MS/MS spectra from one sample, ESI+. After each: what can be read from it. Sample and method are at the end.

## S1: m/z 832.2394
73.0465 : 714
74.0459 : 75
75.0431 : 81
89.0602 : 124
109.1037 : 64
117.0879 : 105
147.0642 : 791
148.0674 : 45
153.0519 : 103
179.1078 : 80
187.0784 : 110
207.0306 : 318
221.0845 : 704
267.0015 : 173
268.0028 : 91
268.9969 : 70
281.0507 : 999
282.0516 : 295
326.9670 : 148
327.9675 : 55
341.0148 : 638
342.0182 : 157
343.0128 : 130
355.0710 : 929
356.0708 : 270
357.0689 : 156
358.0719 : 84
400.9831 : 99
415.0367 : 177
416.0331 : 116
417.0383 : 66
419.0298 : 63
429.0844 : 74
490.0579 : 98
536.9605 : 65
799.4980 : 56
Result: Fragments with one fitting formula: 89.0602 C4H9O2+, 75.0431 C3H7O2+. RT = 614 s

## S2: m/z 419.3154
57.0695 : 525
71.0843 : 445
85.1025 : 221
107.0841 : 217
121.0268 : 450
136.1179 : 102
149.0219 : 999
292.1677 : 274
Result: Composition C26H43O4+; not identified further. This scan alone may not settle the call. RT = 613 s

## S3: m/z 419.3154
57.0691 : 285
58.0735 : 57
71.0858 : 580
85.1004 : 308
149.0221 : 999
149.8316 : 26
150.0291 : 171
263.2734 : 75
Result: Fragments with one fitting formula: 150.0291 C6H4N3O2+, 85.1004 C6H13+, 71.0858 C5H11+, 57.0691 C4H9+. RT = 612 s

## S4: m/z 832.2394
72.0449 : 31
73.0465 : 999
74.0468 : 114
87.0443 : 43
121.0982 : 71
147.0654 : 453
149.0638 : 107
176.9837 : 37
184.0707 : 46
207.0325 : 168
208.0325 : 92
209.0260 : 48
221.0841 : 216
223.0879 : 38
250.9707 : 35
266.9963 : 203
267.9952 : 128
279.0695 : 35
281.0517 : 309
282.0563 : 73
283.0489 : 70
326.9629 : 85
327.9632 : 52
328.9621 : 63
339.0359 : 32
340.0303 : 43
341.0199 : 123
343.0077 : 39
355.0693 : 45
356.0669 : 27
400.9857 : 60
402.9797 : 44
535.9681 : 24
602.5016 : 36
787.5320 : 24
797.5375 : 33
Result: Reads as siloxane background ion. RT = 613 s

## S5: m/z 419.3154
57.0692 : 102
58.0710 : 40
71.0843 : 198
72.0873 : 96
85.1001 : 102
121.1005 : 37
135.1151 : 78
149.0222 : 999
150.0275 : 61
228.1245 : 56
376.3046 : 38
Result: Composition C26H43O4+; not identified further. This scan alone may not settle the call. RT = 611 s

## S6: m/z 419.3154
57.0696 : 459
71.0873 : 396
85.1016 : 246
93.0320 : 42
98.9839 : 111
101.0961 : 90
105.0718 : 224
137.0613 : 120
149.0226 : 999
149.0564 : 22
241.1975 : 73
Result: Fragments with one fitting formula: 85.1016 C6H13+, 57.0696 C4H9+. RT = 611 s

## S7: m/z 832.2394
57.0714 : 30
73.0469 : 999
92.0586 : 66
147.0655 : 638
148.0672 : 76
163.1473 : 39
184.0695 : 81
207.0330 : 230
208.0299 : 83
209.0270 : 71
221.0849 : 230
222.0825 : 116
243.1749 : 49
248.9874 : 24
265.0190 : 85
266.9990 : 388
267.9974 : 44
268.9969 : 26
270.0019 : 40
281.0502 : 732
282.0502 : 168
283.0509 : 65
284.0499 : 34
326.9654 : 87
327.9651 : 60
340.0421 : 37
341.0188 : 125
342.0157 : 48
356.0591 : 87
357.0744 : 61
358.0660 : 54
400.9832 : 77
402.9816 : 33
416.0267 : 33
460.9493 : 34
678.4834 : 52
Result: Reads as siloxane background ion. RT = 614 s

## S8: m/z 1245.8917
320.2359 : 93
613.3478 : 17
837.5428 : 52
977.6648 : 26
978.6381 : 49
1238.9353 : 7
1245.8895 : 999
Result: Ion formula probably C64H117N12O12+. RT = 613 s.
Candidates, with the chance of each: CC=CCC(C)C(O)C1C(=O)NC(CC)C(=O)N(C)C2CCCN(C2=O)C(CC(C)C)C(=O)NC(C(C)C)C(=O)N(C)C(CC(C)C)C(=O)NC(C)C(=O)NC(C)C(=O)N(C)C(CC(C)C)C(=O)N(C)C(CC(C)C)C(=O)N(C)C(C(C)C)C(=O)N1C as [M+NH4]+: 16%; C=C1C(=O)N(C)C(CC(C)C)C(=O)NC(C(C)C)C(=O)N(C)C(CC(C)C)C(=O)NC(C)C(=O)NC(C)C(=O)N(C)C(CC(C)C)C(=O)N(C)C(CC(C)C)C(=O)N(C)C(C(C)C)C(=O)N(C)C(C(O)C(C)CC=CC)C(=O)NC(C(C)C)C(=O)N1C as [M+NH4]+: 6%; CC=CCC(C)C(O)C1C(=O)NC(CC)C(=O)N(C)C(CCN)C(=O)N(C)C(C(C)CC)C(=O)NC(C(C)C)C(=O)N(C)C(CC(C)C)C(=O)NC(C)C(=O)NC(C)C(=O)N(C)C(CC(C)C)C(=O)N(C)C(CC(C)C)C(=O)N(C)C(C(C)C)C(=O)N1C as [M+H]+: 4%; CC=CCC(C)C(O)C1C(=O)NC(CC)C(=O)N(C)CC(=O)N(C)C(CC(C)C)C(=O)NC(C(C)C)C(=O)N(C)C(CC(C)C)C(=O)NC(C)C(=O)N2CCCC2C(=O)N(C)C(CC(C)C)C(=O)N(C)C(CC(C)C)C(=O)N(C)C(C(C)C)C(=O)N1C as [M+NH4]+: 3%; C=CC=CCC(C)C(O)C1C(=O)NC(C(C)C)C(=O)N(C)CC(=O)N(C)C(CC(C)C)C(=O)NC(C(C)C)C(=O)N(C)C(CC(C)C)C(=O)NC(C)C(=O)NC(C)C(=O)N(C)C(CC(C)C)C(=O)N(C)C(CC(C)C)C(=O)N(C)C(C(C)C)C(=O)N1C as [M+NH4]+: 3%; something else: 68%
Assigned peaks: 1245.8895 C64H117N12O12+ (precursor); 978.6381 C47H84N11O11+; 977.6648 C50H89N8O11+; 320.2359 C23H30N+

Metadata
Species: Tunicata
Mass spectrometer: 6545 Q-TOF LC/MS
Preparation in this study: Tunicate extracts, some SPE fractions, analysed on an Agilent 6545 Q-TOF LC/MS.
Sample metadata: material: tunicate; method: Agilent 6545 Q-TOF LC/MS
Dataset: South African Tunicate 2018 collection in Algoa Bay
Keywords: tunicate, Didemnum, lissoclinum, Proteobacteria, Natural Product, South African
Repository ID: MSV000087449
